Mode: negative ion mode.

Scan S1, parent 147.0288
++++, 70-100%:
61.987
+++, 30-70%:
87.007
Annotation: Ion formula probably C5H7O5-. A better scan would help confirm this. Some main peaks are unassigned, so the spectrum may be mixed. The spectrum may be mixed. Elutes at 138 s. Collision energy 30.

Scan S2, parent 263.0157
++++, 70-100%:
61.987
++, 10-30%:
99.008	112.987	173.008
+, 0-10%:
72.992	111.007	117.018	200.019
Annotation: Ion formula probably C7H7N2O9-. Confidence 0.70. Elutes at 140 s. Collision energy 30.
Annotated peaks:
72.992 C2HO3-
99.008 C4H3O3-
111.007 C5H3O3-
112.987 C4HO4-
117.018 C4H5O4-
173.008 C6H5O6-

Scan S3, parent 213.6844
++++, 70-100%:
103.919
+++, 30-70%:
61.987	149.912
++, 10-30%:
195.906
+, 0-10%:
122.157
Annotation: Likely inorganic or metal-containing ion. Confidence 0.65. Elutes at 145 s. Collision energy 30.

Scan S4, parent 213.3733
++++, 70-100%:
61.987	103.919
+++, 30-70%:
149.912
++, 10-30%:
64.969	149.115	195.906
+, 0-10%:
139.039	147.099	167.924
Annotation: Likely inorganic or metal-containing ion. Confidence 0.80. Elutes at 150 s. Collision energy 30.

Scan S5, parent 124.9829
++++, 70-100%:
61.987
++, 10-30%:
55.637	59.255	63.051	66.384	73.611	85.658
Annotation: Likely inorganic or metal-containing ion. A better scan would help confirm this. Confidence 0.78. Elutes at 152 s. Collision energy 30.

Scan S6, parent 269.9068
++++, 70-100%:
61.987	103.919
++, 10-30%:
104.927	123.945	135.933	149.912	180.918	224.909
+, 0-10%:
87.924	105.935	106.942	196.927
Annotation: Likely inorganic or metal-containing ion. Confidence 0.80. Elutes at 155 s. Collision energy 30.

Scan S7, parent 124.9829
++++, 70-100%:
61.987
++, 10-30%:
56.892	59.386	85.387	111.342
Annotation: Likely inorganic or metal-containing ion. A better scan would help confirm this. Confidence 0.78. Elutes at 156 s. Collision energy 30.

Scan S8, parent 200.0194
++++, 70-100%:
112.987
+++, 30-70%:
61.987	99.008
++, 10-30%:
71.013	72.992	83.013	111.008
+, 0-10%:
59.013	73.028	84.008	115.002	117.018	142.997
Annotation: Tentative formulas, best first: C7H6NO6-, score 0.73. Assuming C7H6NO6-: peaks explained: 142.997 C5H3O5-, 117.018 C4H5O4-, 115.002 C4H3O4-, 112.987 C4HO4-, 111.008 C5H3O3-, 99.008 C4H3O3-, 84.008 C3H2NO2-, 83.013 C4H3O2-, 72.992 C2HO3-, 71.013 C3H3O2-, 59.013 C2H3O2-. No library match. Elutes at 156 s. Collision energy 30.

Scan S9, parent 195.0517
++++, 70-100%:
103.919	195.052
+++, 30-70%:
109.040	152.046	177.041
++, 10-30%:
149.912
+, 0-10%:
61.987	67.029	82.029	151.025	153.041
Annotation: Ion formula probably C7H7N4O3-. Confidence 0.63. Elutes at 157 s. Collision energy 30.
Possible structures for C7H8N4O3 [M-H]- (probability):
CC(=O)C=Nc1c(N)[nH]c(=O)[nH]c1=O (in silico), p=0.15
something else, p=0.85
Annotated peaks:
67.029 C3H3N2-
82.029 C4H4NO-
109.040 C5H5N2O-
151.025 C5H3N4O2-
152.046 C6H6N3O2-
153.041 C5H5N4O2-
177.041 C7H5N4O2-
195.052 precursor

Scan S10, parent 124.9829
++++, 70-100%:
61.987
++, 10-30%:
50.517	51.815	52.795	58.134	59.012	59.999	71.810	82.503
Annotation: Likely inorganic or metal-containing ion. A better scan would help confirm this. Confidence 0.78. Elutes at 159 s. Collision energy 30.

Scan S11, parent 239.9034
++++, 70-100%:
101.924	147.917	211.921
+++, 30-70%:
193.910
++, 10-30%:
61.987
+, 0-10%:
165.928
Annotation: Likely inorganic or metal-containing ion. Confidence 0.80. Elutes at 160 s. Collision energy 30.

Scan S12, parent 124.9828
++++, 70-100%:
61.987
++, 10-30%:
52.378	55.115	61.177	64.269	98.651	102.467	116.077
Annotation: Likely inorganic or metal-containing ion. A better scan would help confirm this. Confidence 0.78. Elutes at 163 s. Collision energy 30.

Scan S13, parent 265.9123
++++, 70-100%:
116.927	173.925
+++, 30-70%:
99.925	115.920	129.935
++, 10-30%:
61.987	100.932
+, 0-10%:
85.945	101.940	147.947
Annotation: Likely inorganic or metal-containing ion. Confidence 0.80. Elutes at 163 s. Collision energy 30.

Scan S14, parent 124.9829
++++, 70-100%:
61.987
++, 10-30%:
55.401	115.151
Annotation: Likely inorganic or metal-containing ion. A better scan would help confirm this. Confidence 0.78. Elutes at 166 s. Collision energy 30.

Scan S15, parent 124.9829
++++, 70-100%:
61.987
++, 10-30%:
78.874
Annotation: Likely inorganic or metal-containing ion. A better scan would help confirm this. Confidence 0.78. Elutes at 170 s. Collision energy 30.

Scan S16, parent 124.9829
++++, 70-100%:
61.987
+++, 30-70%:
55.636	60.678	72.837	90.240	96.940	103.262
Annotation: Likely inorganic or metal-containing ion. A better scan would help confirm this. Confidence 0.78. Elutes at 173 s. Collision energy 30.

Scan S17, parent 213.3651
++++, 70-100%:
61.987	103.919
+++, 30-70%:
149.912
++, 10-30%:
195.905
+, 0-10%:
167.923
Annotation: Likely inorganic or metal-containing ion. Confidence 0.80. Elutes at 174 s. Collision energy 30.

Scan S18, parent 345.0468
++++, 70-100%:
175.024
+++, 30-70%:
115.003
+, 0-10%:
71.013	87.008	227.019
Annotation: Tentative formulas, best first: C13H13O11-, score 0.83. The first would be C13H14O11 as [M-H]-. Assuming C13H13O11-: peaks explained: 227.019 C9H7O7-, 175.024 C6H7O6-, 115.003 C4H3O4-, 87.008 C3H3O3-, 71.013 C3H3O2-. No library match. Elutes at 174 s. Collision energy 30.

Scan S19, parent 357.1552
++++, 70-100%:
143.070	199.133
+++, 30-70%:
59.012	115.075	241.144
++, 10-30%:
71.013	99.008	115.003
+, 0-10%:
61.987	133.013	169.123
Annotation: Ion formula probably C17H25O8-. Confidence 0.53. Elutes at 175 s. Collision energy 30.
Annotated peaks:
59.012 C2H3O2-
71.013 C3H3O2-
99.008 C4H3O3-
115.003 C4H3O4-
115.075 C6H11O2-
133.013 C4H5O5-
143.070 C7H11O3-
169.123 C10H17O2-
199.133 C11H19O3-

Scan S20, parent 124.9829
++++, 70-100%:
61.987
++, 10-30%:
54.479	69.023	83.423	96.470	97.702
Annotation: Likely inorganic or metal-containing ion. A better scan would help confirm this. Confidence 0.78. Elutes at 176 s. Collision energy 30.

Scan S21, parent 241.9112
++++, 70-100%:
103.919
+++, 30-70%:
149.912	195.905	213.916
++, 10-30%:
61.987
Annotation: Likely inorganic or metal-containing ion. Confidence 0.80. The spectrum may be mixed. Elutes at 177 s. Collision energy 30.

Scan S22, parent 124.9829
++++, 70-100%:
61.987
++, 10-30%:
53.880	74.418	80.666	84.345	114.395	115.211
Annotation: Likely inorganic or metal-containing ion. A better scan would help confirm this. Confidence 0.78. Elutes at 180 s. Collision energy 30.

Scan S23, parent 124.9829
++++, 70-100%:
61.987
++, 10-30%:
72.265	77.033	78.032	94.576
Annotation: Likely inorganic or metal-containing ion. A better scan would help confirm this. Confidence 0.78. Elutes at 184 s. Collision energy 30.

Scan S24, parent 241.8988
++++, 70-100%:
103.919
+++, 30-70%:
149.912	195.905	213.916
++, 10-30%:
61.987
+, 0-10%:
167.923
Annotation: Likely inorganic or metal-containing ion. Confidence 0.80. Elutes at 184 s. Collision energy 30.

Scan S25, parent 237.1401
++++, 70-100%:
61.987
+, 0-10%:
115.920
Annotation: Likely inorganic or metal-containing ion. Confidence 0.80. Elutes at 186 s. Collision energy 30.

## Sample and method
Organism: Arabidopsis thaliana
Mass spectrometer: Thermo Q Exactive HF hybrid Orbitrap
Material: plant tissue
Method: HILIC amide, negative mode
Data set: Arabidopsis Nit1 knockout metabolomics
Repository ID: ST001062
